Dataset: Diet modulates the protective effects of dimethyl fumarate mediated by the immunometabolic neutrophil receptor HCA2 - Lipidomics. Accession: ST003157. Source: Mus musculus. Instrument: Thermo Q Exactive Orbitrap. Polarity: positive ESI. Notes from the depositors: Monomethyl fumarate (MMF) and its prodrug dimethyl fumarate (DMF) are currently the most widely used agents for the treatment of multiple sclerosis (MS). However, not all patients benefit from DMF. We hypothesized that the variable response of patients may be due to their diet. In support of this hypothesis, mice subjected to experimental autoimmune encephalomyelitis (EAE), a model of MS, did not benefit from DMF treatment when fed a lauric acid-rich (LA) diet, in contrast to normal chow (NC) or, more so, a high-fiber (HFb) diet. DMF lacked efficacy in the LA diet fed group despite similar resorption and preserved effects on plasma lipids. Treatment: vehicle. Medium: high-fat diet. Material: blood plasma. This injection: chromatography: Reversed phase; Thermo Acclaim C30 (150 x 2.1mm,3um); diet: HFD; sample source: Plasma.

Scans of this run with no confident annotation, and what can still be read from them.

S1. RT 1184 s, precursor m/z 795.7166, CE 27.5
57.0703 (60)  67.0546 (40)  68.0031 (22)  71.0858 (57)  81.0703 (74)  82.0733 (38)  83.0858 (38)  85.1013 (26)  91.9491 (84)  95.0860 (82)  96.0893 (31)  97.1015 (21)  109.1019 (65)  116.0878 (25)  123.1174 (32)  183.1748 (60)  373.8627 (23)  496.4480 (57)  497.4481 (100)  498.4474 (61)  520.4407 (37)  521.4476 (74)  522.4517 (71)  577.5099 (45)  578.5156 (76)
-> Best ion formula, uncertain: C48H95N2O6+. This ion alone may not settle the call. (p = 0.78)

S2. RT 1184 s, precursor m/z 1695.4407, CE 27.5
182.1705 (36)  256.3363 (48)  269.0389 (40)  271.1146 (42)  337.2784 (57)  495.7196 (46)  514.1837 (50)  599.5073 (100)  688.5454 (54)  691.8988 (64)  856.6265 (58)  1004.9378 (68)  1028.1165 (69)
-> Composition C108H192NO12+; not identified further. This ion alone may not settle the call. Much of the strong signal is not assigned to this ion.

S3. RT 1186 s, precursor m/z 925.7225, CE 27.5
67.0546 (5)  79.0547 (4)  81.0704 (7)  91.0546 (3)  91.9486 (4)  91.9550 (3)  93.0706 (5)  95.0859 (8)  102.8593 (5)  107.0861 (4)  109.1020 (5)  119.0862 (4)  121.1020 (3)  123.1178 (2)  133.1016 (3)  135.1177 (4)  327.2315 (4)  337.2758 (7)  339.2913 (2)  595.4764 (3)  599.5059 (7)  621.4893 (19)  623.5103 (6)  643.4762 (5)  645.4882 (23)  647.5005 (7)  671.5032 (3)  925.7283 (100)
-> Assigned ions: 337.2758 C21H37O3+, 95.0859 C7H11+, 81.0704 C6H9+. Best ion formula, uncertain: C59H98NaO6+.

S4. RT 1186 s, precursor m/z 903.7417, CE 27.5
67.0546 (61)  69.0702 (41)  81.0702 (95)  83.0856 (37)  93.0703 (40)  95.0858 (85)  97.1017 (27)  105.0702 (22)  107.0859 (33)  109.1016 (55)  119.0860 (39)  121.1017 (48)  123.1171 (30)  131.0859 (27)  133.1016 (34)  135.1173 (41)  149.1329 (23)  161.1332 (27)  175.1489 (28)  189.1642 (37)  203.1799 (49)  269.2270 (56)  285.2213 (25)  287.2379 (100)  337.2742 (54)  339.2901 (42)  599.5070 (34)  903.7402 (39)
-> Assigned ions: 287.2379 C20H31O+, 95.0858 C7H11+, 81.0702 C6H9+, 67.0546 C5H7+. Best ion formula, uncertain: C59H99O6+.

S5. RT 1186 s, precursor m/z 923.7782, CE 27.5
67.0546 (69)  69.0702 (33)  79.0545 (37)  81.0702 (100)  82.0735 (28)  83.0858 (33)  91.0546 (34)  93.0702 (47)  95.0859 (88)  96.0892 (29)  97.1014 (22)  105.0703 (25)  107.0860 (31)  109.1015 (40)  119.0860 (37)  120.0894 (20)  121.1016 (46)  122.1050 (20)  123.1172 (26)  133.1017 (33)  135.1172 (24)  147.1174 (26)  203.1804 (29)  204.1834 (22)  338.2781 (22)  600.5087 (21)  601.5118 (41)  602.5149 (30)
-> Best ion formula, uncertain: C58H103N2O6+. This ion alone may not settle the call. (p = 0.84)

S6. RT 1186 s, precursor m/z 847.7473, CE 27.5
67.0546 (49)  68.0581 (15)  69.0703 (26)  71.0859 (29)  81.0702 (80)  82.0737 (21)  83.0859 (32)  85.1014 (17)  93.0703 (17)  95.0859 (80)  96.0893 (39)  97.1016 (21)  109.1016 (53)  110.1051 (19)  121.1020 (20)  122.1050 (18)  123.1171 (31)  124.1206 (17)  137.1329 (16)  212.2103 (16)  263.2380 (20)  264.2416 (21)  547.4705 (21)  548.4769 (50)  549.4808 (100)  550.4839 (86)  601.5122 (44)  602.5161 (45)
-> Best ion formula, uncertain: C52H99N2O6+. This ion alone may not settle the call. (p = 0.68)

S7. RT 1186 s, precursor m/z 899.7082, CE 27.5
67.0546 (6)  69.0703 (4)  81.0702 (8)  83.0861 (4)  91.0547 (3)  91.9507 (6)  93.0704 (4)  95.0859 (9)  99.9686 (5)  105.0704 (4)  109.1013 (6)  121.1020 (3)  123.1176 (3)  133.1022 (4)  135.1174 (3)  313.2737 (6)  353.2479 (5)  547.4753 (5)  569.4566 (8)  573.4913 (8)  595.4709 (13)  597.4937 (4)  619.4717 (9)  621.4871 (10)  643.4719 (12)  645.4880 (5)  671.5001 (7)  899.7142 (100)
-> Best ion formula, uncertain: C57H96NaO6+.

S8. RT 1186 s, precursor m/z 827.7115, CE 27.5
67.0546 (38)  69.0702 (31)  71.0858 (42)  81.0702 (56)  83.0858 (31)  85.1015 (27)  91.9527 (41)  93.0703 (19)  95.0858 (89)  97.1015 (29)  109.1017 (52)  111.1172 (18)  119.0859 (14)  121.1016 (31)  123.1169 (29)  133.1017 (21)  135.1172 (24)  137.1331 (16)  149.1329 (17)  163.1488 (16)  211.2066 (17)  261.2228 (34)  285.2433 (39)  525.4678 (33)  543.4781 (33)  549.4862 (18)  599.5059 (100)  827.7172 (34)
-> Best ion formula, uncertain: C53H95O6+.

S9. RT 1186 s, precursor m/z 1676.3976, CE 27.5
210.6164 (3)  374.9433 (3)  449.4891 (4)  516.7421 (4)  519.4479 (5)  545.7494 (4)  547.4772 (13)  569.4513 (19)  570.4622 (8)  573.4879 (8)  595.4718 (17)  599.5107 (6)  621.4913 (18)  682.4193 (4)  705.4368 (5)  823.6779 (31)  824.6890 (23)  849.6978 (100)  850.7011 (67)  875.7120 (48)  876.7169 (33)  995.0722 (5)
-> Composition C106H188NaO12+; not identified further. This ion alone may not settle the call. Much of the strong signal is not assigned to this ion.

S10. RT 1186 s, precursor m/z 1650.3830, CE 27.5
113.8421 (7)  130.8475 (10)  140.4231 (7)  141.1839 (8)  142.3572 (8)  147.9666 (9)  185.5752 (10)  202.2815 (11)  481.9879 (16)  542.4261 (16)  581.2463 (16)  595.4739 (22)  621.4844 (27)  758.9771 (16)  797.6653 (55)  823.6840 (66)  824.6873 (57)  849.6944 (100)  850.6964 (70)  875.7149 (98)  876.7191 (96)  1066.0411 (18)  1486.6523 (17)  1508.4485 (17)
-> Best ion formula, uncertain: C106H185O12+. This ion alone may not settle the call. Much of the strong signal is not assigned to this ion.

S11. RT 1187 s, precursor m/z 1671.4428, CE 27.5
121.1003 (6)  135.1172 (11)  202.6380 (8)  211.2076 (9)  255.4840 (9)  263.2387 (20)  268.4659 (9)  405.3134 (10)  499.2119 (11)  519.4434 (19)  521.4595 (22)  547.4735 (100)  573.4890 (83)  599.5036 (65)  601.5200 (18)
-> Composition C106H192NO12+; not identified further. This ion alone may not settle the call. Much of the strong signal is not assigned to this ion.

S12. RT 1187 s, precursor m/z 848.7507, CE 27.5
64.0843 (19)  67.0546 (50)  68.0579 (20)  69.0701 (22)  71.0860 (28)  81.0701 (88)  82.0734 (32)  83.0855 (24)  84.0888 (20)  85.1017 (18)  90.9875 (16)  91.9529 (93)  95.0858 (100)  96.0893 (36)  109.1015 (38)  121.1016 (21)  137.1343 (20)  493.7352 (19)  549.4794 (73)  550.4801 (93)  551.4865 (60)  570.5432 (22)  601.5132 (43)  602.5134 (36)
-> Low-mass fragments fit 109.1015 C8H13+, 95.0858 C7H11+, 81.0701 C6H9+, 71.0860 C5H11+, 67.0546 C5H7+. Formula: undetermined. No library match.

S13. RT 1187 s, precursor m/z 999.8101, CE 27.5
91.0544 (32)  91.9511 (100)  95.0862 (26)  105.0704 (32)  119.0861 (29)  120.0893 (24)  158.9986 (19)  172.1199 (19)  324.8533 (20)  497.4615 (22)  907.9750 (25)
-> Best ion formula, uncertain: C64H107N2O6+. This ion alone may not settle the call. (p = 0.71)

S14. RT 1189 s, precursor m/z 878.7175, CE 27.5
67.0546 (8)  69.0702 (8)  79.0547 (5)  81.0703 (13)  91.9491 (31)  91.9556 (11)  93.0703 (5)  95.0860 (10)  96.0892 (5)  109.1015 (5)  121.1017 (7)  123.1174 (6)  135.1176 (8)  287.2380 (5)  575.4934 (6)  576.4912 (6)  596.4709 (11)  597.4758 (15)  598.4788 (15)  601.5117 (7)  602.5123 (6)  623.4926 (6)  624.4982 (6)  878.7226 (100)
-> Composition C54H97NNaO6+; not identified further. This ion alone may not settle the call. (p = 0.94)

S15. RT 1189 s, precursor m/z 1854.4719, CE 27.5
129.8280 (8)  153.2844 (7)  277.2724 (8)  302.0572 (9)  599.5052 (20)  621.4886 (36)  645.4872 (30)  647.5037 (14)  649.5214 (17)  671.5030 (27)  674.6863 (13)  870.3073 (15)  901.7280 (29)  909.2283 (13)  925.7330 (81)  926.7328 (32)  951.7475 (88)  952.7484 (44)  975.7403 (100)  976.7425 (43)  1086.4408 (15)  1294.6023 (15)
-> Best ion formula, uncertain: C122H197O12+. This ion alone may not settle the call. Much of the strong signal is not assigned to this ion.

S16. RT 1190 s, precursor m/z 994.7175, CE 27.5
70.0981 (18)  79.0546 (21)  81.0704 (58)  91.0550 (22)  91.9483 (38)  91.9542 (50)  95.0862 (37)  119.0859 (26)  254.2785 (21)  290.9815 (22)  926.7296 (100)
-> Low-mass fragments fit 119.0859 C9H11+, 95.0862 C7H11+, 91.0550 C7H7+, 81.0704 C6H9+, 79.0546 C6H7+. Possible markers: 91.0550 (benzyl or tropylium). Formula: undetermined. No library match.

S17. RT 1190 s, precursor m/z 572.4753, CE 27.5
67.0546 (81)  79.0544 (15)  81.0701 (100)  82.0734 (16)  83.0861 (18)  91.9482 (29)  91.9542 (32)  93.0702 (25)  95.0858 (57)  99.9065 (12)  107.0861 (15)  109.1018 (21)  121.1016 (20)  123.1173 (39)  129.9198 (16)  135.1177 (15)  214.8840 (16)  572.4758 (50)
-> Low-mass fragments fit 123.1173 C9H15+, 95.0858 C7H11+, 93.0702 C7H9+, 81.0701 C6H9+, 67.0546 C5H7+. Formula: undetermined. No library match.

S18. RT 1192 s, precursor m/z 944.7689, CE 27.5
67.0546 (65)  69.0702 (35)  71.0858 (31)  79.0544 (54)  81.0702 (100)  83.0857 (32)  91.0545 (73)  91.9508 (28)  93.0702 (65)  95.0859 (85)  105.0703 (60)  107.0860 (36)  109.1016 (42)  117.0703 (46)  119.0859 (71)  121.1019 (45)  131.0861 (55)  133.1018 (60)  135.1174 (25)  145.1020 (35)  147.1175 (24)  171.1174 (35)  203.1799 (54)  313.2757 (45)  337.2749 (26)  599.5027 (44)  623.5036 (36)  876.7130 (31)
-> Precursor loses C5H8 to 876.7130. Best ion formula, uncertain: C61H102NO6+. Class: Glycerolipids. A better scan would help confirm this. (p = 0.89)

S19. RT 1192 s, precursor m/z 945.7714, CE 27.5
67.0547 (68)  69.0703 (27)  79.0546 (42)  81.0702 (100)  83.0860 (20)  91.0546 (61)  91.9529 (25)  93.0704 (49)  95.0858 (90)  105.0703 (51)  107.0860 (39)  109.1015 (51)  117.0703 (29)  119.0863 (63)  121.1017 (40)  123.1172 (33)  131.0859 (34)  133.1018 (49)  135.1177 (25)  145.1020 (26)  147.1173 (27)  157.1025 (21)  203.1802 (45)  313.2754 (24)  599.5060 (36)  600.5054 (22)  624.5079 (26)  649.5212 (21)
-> Best ion formula, uncertain: C61H102NO6+.
